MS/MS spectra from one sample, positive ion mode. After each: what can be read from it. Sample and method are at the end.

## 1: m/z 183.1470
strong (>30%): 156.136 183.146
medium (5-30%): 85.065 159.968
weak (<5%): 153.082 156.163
Neutral losses: HCN to 156.136. RT = 3.4 min

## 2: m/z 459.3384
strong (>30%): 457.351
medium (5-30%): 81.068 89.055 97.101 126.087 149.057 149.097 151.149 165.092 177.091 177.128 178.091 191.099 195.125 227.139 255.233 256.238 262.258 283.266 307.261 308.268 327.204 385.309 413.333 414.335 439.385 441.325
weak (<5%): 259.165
Small ions: 151.149 C11H19+, 97.101 C7H13+. RT = 7.3 min

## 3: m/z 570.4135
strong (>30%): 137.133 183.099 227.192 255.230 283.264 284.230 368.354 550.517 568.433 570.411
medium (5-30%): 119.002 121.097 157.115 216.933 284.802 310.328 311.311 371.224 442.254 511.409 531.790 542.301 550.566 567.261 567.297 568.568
Small ions: 137.133 C10H17+, 121.097 C4H13N2O2+. RT = 9.5 min

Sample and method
Sample origin: Homo sapiens
Acquired on: maXis impact HD
This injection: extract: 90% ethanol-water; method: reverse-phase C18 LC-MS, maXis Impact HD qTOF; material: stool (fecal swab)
Data set: American Gut Phase 1 - Metabolomics
